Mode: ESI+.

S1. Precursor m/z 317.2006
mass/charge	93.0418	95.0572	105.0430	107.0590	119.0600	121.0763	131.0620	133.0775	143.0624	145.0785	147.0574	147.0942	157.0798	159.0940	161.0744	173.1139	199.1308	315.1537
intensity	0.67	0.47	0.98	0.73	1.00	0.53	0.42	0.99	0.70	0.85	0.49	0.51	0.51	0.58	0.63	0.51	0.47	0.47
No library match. No confident formula. Low-mass fragments fit 119.0600 C7H7N2+. Elutes at 6.4 min.

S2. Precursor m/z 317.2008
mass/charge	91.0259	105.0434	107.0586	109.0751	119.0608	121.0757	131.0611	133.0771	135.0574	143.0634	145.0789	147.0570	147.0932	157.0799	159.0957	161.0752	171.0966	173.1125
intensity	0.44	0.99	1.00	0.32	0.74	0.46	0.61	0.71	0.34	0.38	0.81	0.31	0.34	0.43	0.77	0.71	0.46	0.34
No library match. No confident formula. Low-mass fragments fit 119.0608 C7H7N2+. Elutes at 6.4 min.

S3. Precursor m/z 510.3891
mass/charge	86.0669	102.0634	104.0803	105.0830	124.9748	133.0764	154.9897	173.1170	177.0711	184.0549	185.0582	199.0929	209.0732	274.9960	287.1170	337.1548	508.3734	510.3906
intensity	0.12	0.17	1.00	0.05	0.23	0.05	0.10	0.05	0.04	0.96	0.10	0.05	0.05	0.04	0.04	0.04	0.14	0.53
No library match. No confident formula. Low-mass fragments fit 173.1170 C9H17O3+. Elutes at 6.4 min.

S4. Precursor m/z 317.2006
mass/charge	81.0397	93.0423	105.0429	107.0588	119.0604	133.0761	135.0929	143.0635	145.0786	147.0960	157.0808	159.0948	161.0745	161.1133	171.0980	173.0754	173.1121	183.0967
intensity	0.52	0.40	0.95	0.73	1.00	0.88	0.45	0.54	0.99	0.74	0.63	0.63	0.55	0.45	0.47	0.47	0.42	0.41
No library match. No confident formula. Low-mass fragments fit 119.0604 C7H7N2+. Elutes at 6.4 min.

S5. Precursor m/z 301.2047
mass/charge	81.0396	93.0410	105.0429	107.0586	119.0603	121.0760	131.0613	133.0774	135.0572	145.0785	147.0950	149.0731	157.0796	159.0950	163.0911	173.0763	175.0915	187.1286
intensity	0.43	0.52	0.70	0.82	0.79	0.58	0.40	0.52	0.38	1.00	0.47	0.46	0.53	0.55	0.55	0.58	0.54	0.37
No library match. No confident formula. Elutes at 6.5 min.

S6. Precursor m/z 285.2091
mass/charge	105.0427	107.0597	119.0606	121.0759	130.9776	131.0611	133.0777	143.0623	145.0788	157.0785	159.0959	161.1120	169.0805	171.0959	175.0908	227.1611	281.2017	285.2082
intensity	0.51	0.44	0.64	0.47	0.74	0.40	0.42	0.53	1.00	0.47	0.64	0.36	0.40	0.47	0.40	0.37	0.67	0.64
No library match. No confident formula. Low-mass fragments fit 119.0606 C7H7N2+. Elutes at 6.5 min.

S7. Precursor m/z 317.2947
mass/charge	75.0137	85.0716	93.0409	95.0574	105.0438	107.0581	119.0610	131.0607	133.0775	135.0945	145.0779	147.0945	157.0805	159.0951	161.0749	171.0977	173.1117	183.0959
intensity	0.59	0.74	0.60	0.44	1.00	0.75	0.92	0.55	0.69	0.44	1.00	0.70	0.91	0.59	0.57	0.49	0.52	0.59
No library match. No confident formula. Elutes at 6.5 min.

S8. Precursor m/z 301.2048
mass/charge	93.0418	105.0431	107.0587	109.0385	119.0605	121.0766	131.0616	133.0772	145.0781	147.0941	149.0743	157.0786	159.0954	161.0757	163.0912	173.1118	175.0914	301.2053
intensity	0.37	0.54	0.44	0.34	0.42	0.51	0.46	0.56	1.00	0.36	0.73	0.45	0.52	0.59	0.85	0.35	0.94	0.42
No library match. No confident formula. Elutes at 6.5 min.

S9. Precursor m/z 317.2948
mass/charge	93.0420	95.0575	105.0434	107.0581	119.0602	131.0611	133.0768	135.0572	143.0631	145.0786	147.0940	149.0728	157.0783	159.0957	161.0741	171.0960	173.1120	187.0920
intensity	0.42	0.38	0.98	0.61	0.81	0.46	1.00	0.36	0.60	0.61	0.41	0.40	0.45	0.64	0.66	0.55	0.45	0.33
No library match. No confident formula. Low-mass fragments fit 119.0602 C7H7N2+. Elutes at 6.6 min.

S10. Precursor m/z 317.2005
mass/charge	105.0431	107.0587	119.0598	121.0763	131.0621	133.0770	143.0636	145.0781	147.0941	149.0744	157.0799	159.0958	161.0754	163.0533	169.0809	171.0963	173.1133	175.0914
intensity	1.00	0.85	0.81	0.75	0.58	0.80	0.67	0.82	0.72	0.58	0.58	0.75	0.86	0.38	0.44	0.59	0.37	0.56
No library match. No confident formula. Low-mass fragments fit 119.0598 C7H7N2+. Elutes at 6.7 min.

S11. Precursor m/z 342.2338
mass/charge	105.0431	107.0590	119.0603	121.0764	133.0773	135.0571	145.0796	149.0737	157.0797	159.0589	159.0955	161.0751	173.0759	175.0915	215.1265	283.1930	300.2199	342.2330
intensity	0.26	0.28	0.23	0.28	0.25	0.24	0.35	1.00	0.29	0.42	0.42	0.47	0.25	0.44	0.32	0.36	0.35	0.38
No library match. No confident formula. Low-mass fragments fit 119.0603 C7H7N2+. Elutes at 6.7 min.

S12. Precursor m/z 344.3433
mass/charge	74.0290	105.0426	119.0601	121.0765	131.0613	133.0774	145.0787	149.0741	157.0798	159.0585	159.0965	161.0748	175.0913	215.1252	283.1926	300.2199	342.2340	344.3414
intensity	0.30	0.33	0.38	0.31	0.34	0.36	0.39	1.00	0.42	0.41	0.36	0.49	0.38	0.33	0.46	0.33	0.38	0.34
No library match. No confident formula. Low-mass fragments fit 119.0601 C7H7N2+. Elutes at 6.8 min.

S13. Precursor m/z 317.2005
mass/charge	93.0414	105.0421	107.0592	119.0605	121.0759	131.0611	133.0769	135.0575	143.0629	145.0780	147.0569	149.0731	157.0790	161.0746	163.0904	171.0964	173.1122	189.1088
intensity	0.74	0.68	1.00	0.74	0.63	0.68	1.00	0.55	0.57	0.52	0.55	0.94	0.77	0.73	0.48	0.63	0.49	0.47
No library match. No confident formula. Low-mass fragments fit 119.0605 C7H7N2+. Elutes at 6.8 min.

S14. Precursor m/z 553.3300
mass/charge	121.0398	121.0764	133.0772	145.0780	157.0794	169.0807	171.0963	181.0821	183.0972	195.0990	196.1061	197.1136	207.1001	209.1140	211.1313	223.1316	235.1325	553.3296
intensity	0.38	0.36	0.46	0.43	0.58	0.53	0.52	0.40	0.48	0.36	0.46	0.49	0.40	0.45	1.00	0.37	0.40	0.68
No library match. No confident formula. Elutes at 6.8 min.

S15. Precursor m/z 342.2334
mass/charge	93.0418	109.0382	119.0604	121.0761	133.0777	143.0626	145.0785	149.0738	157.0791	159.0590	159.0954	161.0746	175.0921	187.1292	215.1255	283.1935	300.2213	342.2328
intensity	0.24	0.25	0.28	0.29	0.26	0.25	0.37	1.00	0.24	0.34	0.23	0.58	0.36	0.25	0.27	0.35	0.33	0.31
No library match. No confident formula. Mass differences fit C2H2O to 300.2213. Low-mass fragments fit 119.0604 C7H7N2+. Elutes at 6.8 min.

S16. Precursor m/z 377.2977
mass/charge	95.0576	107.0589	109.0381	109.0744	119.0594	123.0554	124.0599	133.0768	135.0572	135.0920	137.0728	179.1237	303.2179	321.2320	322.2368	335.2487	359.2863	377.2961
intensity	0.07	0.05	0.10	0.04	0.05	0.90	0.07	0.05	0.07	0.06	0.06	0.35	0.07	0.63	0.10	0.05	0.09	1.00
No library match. No confident formula. Low-mass fragments fit 135.0920 C8H11N2+, 123.0554 C6H7N2O+. Elutes at 7.0 min.

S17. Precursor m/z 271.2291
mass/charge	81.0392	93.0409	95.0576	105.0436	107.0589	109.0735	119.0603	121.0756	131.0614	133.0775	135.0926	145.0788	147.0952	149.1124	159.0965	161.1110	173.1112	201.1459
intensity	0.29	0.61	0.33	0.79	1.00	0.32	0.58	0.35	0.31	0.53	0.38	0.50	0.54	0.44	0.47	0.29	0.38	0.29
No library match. No confident formula. Elutes at 7.0 min.

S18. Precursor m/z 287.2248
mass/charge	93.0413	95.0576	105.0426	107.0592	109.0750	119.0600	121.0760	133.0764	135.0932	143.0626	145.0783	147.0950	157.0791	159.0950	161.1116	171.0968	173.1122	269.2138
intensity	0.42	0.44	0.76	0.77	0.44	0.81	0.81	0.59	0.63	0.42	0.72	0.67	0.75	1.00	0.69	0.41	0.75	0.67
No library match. No confident formula. Mass differences fit H2O to 269.2138. Elutes at 7.1 min.

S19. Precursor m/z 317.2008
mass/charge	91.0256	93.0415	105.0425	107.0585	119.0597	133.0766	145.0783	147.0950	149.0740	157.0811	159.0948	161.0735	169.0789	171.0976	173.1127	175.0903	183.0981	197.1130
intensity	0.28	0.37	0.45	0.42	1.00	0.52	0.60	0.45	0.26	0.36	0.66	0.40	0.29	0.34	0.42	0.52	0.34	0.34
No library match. No confident formula. Elutes at 7.1 min.

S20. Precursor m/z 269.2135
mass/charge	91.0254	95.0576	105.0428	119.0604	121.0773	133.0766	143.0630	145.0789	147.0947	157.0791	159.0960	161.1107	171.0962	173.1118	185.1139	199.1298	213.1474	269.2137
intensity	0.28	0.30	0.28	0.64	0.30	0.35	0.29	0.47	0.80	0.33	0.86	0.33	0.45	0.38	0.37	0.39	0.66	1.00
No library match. No confident formula. Elutes at 7.1 min.

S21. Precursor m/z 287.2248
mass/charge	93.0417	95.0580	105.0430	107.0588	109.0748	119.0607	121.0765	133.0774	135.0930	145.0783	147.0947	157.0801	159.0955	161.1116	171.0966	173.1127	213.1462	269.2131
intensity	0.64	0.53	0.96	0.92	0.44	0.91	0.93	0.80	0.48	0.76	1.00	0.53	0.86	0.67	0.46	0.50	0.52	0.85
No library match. No confident formula. Mass differences fit H2O to 269.2131. Low-mass fragments fit 119.0607 C7H7N2+. Elutes at 7.1 min.

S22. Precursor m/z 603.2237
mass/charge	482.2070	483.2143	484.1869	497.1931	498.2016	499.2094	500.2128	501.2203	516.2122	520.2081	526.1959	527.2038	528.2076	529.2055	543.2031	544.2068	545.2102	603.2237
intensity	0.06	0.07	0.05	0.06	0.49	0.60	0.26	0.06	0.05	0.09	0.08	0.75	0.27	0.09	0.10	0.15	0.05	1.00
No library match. Tentative formulas, best first: C33H30F3N4O4+ 0.10. Elutes at 7.2 min.

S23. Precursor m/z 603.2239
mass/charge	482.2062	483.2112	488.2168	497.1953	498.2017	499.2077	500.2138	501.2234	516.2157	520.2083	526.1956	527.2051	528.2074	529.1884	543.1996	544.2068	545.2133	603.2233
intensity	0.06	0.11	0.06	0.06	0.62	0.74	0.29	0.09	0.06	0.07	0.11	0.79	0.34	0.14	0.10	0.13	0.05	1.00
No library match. Tentative formulas, best first: C36H32FN4O2S+ 0.13. Elutes at 7.2 min.

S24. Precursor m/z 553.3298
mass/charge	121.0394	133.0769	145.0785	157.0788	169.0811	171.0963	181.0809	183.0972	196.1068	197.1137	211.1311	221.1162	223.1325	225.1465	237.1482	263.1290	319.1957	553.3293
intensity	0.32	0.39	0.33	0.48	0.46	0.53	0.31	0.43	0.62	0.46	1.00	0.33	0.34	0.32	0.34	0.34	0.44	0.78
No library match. No confident formula. Elutes at 7.2 min.

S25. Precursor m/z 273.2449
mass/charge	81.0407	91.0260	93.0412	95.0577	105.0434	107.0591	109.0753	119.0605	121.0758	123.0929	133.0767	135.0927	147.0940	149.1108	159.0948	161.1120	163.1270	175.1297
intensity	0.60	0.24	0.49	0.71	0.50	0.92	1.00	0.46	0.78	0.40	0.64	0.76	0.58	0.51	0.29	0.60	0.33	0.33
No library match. No confident formula. Elutes at 7.3 min.

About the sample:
Organism: Sarcophyton trocheliophorum
Instrument: maXis
Study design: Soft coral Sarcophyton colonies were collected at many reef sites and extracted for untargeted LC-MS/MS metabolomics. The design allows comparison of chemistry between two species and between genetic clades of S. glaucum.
Run details: latitude and longitude as deposited: 7.08 N, 134.26 E; extract: dichloromethane-methanol (1:1); method: C18 reverse phase, ESI positive, maXis; material: soft coral tissue, dried
Dataset: Sarcophyton coral samples from Palau
Keywords: coral
Repository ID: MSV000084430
